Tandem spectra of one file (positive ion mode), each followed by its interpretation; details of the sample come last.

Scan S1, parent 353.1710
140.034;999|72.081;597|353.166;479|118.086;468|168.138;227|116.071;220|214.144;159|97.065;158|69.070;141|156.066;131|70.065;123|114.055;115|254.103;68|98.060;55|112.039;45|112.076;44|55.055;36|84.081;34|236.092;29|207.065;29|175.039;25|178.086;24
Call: Ion C17H25N2O6+, likely [M+H]+ of C17H24N2O6; structure open. RT = 2.5 min.
Candidates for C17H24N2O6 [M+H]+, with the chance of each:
  CC(C)C(C(=O)O)N(C(=O)CCCCCO)C(=O)c1cccnc1O (in silico) (13%)
  not listed (87%)
Assigned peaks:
  69.070: C5H9+
  70.065: C4H8N+
  72.081: C4H10N+
  97.065: C6H9O+
  98.060: C5H8NO+
  112.039: C5H6NO2+
  112.076: C6H10NO+
  114.055: C5H8NO2+
  116.071: C5H10NO2+
  118.086: C5H12NO2+
  140.034: C6H6NO3+
  156.066: C7H10NO3+
  168.138: C10H18NO+
  214.144: C11H20NO3+
  254.103: C12H16NO5+ (loss of C5H9NO)

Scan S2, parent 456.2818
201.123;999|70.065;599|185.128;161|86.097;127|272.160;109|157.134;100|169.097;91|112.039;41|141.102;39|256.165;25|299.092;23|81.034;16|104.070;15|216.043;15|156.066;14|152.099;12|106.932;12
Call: Ion C21H38N5O6+, likely [M+H]+ of C21H37N5O6; structure open. This scan alone may not settle the call. RT = 2.5 min.
Assigned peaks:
  70.065: C4H8N+
  86.097: C5H12N+
  112.039: C5H6NO2+
  157.134: C8H17N2O+
  169.097: C8H13N2O2+
  185.128: C9H17N2O2+
  201.123: C9H17N2O3+
  272.160: C12H22N3O4+

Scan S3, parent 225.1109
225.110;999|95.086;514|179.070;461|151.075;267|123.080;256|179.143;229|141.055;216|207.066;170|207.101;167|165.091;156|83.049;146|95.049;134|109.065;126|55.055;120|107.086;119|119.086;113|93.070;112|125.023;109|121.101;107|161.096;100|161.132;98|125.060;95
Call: Mass differences fit H2O to 207.101, C2H4O2 to 165.091. Low-mass fragments fit 151.075 C9H11O2+, 141.055 C7H9O3+, 125.060 C7H9O2+, 125.023 C6H5O3+, 123.080 C8H11O+, 119.086 C9H11+, 109.065 C7H9O+, 107.086 C8H11+, 95.086 C7H11+, 95.049 C6H7O+, 93.070 C7H9+, 83.049 C5H7O+, 55.055 C4H7+. No confident formula. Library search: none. RT = 2.5 min

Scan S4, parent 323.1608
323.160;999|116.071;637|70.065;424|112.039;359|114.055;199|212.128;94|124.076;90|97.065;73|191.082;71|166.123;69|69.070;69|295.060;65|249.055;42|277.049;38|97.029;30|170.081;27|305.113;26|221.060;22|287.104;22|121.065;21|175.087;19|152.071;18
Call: Low-mass fragments fit 166.123 C10H16NO+, 124.076 C7H10NO+, 116.071 C5H10NO2+, 114.055 C5H8NO2+, 112.039 C5H6NO2+, 97.065 C6H9O+, 70.065 C4H8N+, 69.070 C5H9+. Tentative formulas, best first: C16H23N2O5+ (score 0.11, explains 79%). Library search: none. RT = 2.5 min

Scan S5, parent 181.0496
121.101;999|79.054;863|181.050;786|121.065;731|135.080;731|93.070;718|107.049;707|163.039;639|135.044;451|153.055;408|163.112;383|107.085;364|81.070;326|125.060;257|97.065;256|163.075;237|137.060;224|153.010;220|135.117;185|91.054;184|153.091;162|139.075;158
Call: Ion C9H9O4+, likely [M+H]+ of C9H8O4; structure open. RT = 2.6 min.
Assigned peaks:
  79.054: C6H7+
  81.070: C6H9+ (loss of C3O4)
  91.054: C7H7+ (loss of C2H2O4)
  93.070: C7H9+ (loss of C2O4)
  97.065: C6H9O+ (loss of C3O3)
  107.049: C7H7O+ (loss of C2H2O3)
  125.060: C7H9O2+ (loss of C2O2)
  135.044: C8H7O2+ (loss of CH2O2)
  137.060: C8H9O2+ (loss of CO2)
  153.055: C8H9O3+ (loss of CO)
  163.039: C9H7O3+ (loss of H2O)
  181.050: C9H9O4+ (precursor)

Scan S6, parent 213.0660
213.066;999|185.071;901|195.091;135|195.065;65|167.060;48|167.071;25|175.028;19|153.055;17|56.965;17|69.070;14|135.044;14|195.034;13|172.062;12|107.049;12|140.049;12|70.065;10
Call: Ion C12H9N2O2+, likely [M+H]+ of C12H8N2O2; structure open. RT = 2.6 min.
Assigned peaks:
  167.060: C11H7N2+ (loss of CH2O2)
  185.071: C11H9N2O+ (loss of CO)
  213.066: C12H9N2O2+ (precursor)

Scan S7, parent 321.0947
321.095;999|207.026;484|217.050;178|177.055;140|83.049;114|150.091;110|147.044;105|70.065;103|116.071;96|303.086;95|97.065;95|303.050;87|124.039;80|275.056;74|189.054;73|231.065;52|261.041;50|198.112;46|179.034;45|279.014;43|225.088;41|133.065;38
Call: Low-mass fragments fit 150.091 C9H12NO+, 124.039 C6H6NO2+, 116.071 C5H10NO2+, 97.065 C6H9O+, 83.049 C5H7O+, 70.065 C4H8N+. No confident formula. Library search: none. RT = 2.7 min

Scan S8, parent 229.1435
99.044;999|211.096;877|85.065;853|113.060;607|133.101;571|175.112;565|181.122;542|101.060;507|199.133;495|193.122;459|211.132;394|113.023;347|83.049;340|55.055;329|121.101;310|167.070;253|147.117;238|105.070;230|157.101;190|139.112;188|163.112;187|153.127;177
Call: Mass differences fit CH2O to 199.133, 2 H2O to 193.122, 3 H2O to 175.112. Low-mass fragments fit 163.112 C11H15O+, 153.127 C10H17O+, 139.112 C9H15O+, 113.060 C6H9O2+, 113.023 C5H5O3+, 101.060 C5H9O2+, 99.044 C5H7O2+, 85.065 C5H9O+, 83.049 C5H7O+, 55.055 C4H7+. No confident formula. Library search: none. RT = 2.7 min

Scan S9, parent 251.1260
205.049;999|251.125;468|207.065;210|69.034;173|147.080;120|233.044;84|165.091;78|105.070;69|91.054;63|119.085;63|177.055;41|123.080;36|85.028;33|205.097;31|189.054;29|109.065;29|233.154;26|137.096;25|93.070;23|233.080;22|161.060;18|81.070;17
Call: Low-mass fragments fit 119.085 C9H11+, 105.070 C8H9+, 91.054 C7H7+, 69.034 C4H5O+. No confident formula. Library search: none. RT = 2.7 min

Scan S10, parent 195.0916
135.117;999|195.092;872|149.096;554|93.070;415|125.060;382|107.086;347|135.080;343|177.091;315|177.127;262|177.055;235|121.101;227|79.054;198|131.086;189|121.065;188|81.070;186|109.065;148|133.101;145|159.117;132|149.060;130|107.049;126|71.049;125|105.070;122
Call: Ion formula probably C13H11N2+. This ion alone may not settle the call. Some main peaks are unassigned, so the spectrum may be mixed. RT = 2.8 min

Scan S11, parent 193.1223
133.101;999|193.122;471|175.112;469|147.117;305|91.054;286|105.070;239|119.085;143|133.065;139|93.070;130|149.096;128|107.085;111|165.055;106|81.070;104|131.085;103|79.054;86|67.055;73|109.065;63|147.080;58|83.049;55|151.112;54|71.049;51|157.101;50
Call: Likely Jasmonic acid, CCC=CCC1C(=O)CCC1CC(=O)O or a close isomer (C12H18O3, [M+H-H2O]+). RT = 2.8 min.
Candidates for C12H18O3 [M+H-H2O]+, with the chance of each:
  Jasmonic acid, CCC=CCC1C(=O)CCC1CC(=O)O (23%)
  not listed (77%)
Assigned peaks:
  67.055: C5H7+
  71.049: C4H7O+
  79.054: C6H7+
  81.070: C6H9+
  83.049: C5H7O+
  91.054: C7H7+
  93.070: C7H9+
  105.070: C8H9+ (loss of C4H8O2)
  107.085: C8H11+ (loss of C4H6O2)
  109.065: C7H9O+ (loss of C5H8O)
  119.085: C9H11+ (loss of C3H6O2)
  131.085: C10H11+ (loss of C2H6O2)
  133.065: C9H9O+ (loss of C3H8O)
  133.101: C10H13+ (loss of C2H4O2)
  147.080: C10H11O+ (loss of C2H6O)
  147.117: C11H15+ (loss of CH2O2)
  149.096: C10H13O+ (loss of C2H4O)
  151.112: C10H15O+ (loss of C2H2O)
  157.101: C12H13+ (loss of 2 H2O)
  175.112: C12H15O+ (loss of H2O)
  193.122: C12H17O2+ (precursor)

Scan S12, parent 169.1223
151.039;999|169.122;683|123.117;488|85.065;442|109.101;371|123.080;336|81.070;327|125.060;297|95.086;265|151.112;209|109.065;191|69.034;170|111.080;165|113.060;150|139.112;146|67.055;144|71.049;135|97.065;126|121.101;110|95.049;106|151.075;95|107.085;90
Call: Ion C10H17O2+, likely [M+H]+ of C10H16O2; structure open. RT = 2.8 min.
Candidates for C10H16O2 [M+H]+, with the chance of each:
  Jasmine lactone, CCC=CCC1CCCC(=O)O1 (20%)
  Chrysanthemic acid, CC(C)=CC1C(C(=O)O)C1(C)C (7%)
  Geranic acid, CC(C)=CCCC(C)=CC(=O)O (4%)
  C=C(C)C(=O)CCC(C)=CCO (3%)
  not listed (66%)
Assigned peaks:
  67.055: C5H7+
  69.034: C4H5O+
  71.049: C4H7O+ (loss of C6H10O)
  81.070: C6H9+ (loss of C4H8O2)
  85.065: C5H9O+ (loss of C5H8O)
  95.049: C6H7O+ (loss of C4H10O)
  95.086: C7H11+ (loss of C3H6O2)
  97.065: C6H9O+ (loss of C4H8O)
  107.085: C8H11+ (loss of C2H6O2)
  109.065: C7H9O+ (loss of C3H8O)
  109.101: C8H13+ (loss of C2H4O2)
  111.080: C7H11O+ (loss of C3H6O)
  113.060: C6H9O2+ (loss of C4H8)
  123.080: C8H11O+ (loss of C2H6O)
  123.117: C9H15+ (loss of CH2O2)
  125.060: C7H9O2+ (loss of C3H8)
  139.112: C9H15O+ (loss of CH2O)
  151.112: C10H15O+ (loss of H2O)
  169.122: C10H17O2+ (precursor)

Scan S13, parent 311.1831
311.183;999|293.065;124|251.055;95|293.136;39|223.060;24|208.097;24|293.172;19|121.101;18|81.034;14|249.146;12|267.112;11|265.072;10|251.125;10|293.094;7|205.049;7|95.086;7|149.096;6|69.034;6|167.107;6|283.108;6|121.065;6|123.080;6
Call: Mass differences fit H2O to 293.172. Low-mass fragments fit 149.096 C10H13O+, 95.086 C7H11+, 81.034 C5H5O+, 69.034 C4H5O+. No confident formula. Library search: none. RT = 2.8 min

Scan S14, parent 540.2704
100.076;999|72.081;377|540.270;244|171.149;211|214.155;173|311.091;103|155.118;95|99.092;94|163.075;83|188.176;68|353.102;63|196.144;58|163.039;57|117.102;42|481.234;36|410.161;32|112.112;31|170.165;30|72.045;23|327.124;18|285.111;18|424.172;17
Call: Ion C29H38N3O7+, likely [M+H]+ of C29H37N3O7; structure open. RT = 2.9 min.
Assigned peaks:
  72.081: C4H10N+
  99.092: C5H11N2+
  100.076: C5H10NO+
  117.102: C5H13N2O+
  155.118: C8H15N2O+
  163.039: C9H7O3+
  163.075: C10H11O2+
  171.149: C9H19N2O+
  188.176: C9H22N3O+
  196.144: C10H18N3O+
  214.155: C10H20N3O2+
  311.091: C18H15O5+
  353.102: C20H17O6+
  540.270: C29H38N3O7+ (precursor)

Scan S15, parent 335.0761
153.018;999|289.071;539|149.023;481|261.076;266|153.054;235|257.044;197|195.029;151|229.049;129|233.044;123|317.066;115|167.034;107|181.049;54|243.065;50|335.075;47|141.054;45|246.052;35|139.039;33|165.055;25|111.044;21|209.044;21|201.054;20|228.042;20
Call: [M+H]+ of C16H14O8; a weak lead is Hovenitin II, COc1cc(C2Oc3cc(O)cc(O)c3C(=O)C2O)cc(O)c1O or something close to it. Class: Flavonoids. RT = 3.0 min.
Candidates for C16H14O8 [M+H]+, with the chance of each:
  Hovenitin II, COc1cc(C2Oc3cc(O)cc(O)c3C(=O)C2O)cc(O)c1O (7%)
  COc1c(O)cc(C2Oc3cc(O)cc(O)c3C(=O)C2O)cc1O (6%)
  COc1c(O)cc(CC2(O)Oc3cc(O)cc(O)c3C2=O)cc1O (4%)
  not listed (83%)
Assigned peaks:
  141.054: C7H9O3+
  149.023: C8H5O3+
  153.018: C7H5O4+
  153.054: C8H9O3+
  167.034: C8H7O4+
  181.049: C9H9O4+
  195.029: C9H7O5+
  229.049: C13H9O4+
  233.044: C12H9O5+
  243.065: C14H11O4+ (loss of C2H4O4)
  257.044: C14H9O5+ (loss of C2H6O3)
  261.076: C14H13O5+ (loss of C2H2O3)
  289.071: C15H13O6+ (loss of CH2O2)
  317.066: C16H13O7+ (loss of H2O)
  335.075: C16H15O8+ (precursor)

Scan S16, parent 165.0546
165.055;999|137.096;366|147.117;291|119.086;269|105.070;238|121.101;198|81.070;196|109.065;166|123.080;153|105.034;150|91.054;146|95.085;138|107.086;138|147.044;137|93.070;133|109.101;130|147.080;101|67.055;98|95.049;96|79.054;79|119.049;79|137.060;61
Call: Ion formula probably C9H9O3+. RT = 3.0 min

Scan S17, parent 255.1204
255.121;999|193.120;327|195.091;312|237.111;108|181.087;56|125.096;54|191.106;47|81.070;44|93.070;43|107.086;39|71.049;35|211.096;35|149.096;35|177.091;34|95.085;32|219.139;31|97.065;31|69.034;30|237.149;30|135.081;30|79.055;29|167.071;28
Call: Ion formula probably C11H20NaO5+. RT = 3.0 min.
Assigned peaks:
  69.034: C4H5O+
  71.049: C4H7O+
  79.055: C6H7+
  81.070: C6H9+
  93.070: C7H9+
  95.085: C7H11+
  97.065: C6H9O+
  107.086: C8H11+
  125.096: C8H13O+
  135.081: C9H11O+
  149.096: C10H13O+
  167.071: C9H11O3+ (loss of C2H9NaO2)
  177.091: C11H13O2+ (loss of H7NaO3)
  193.120: C10H18NaO2+ (loss of CH2O3)
  237.111: C11H18NaO4+ (loss of H2O)
  255.121: C11H20NaO5+ (precursor)

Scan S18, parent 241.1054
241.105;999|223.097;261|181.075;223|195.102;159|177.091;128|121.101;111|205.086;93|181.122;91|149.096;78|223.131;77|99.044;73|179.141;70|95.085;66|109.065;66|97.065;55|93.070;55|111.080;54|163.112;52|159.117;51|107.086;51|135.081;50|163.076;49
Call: Low-mass fragments fit 163.112 C11H15O+, 149.096 C10H13O+, 135.081 C9H11O+, 111.080 C7H11O+, 109.065 C7H9O+, 107.086 C8H11+, 99.044 C5H7O2+, 97.065 C6H9O+, 95.085 C7H11+, 93.070 C7H9+. No confident formula. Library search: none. RT = 3.1 min

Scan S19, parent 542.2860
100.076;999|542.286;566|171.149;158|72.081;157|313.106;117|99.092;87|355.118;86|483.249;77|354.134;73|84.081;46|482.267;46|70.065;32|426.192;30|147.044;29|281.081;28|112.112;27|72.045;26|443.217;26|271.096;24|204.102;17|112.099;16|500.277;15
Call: Ion C29H40N3O7+, likely [M+H]+ of C29H39N3O7; structure open. RT = 3.1 min.
Assigned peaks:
  72.081: C4H10N+
  84.081: C5H10N+
  99.092: C5H11N2+
  100.076: C5H10NO+
  171.149: C9H19N2O+
  313.106: C18H17O5+
  354.134: C20H20NO5+
  355.118: C20H19O6+
  483.249: C27H35N2O6+ (loss of C2H5NO)
  542.286: C29H40N3O7+ (precursor)

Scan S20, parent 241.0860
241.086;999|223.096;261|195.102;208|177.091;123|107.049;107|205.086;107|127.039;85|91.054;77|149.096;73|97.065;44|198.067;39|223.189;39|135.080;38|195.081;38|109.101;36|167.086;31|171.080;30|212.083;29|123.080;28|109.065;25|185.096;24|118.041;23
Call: Ion formula probably C15H13O3+. RT = 3.1 min

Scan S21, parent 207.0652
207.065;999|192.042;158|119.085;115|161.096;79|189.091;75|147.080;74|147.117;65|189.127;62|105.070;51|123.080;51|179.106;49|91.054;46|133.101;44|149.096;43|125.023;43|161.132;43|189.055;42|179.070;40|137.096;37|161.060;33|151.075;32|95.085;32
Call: Ion C11H11O4+, likely [M+H]+ of C11H10O4; structure open. RT = 3.1 min.
Assigned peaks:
  91.054: C7H7+
  105.070: C8H9+
  119.085: C9H11+ (loss of C2O4)
  123.080: C8H11O+ (loss of C3O3)
  125.023: C6H5O3+ (loss of C5H6O)
  151.075: C9H11O2+ (loss of C2O2)
  161.060: C10H9O2+ (loss of CH2O2)
  179.070: C10H11O3+ (loss of CO)
  189.055: C11H9O3+ (loss of H2O)
  192.042: C10H8O4+•
  207.065: C11H11O4+ (precursor)

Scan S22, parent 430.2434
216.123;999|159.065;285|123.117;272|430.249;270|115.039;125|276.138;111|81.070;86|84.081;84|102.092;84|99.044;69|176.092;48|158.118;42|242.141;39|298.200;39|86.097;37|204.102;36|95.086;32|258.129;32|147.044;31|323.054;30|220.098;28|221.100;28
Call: [M+H]+ of C21H35NO8, probably COC(=O)CCC(=O)OCCN1C(C)(C)CC(OC(=O)CCC(=O)OC)CC1(C)C. RT = 3.2 min.
Candidates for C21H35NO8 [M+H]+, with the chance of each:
  COC(=O)CCC(=O)OCCN1C(C)(C)CC(OC(=O)CCC(=O)OC)CC1(C)C (76%)
  not listed (24%)
Assigned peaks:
  81.070: C6H9+
  84.081: C5H10N+ tetrahydropyridinium (piperidine type)
  99.044: C5H7O2+
  102.092: C5H12NO+
  115.039: C5H7O3+ (*C(=O)CCC(=O)OC)
  123.117: C9H15+
  158.118: C8H16NO2+
  159.065: C7H11O4+ (*CCOC(=O)CCC(=O)OC)
  176.092: C7H14NO4+
  216.123: C10H18NO4+

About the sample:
Source given for the study: environmental samples
Acquired on: Q Exactive
Preparation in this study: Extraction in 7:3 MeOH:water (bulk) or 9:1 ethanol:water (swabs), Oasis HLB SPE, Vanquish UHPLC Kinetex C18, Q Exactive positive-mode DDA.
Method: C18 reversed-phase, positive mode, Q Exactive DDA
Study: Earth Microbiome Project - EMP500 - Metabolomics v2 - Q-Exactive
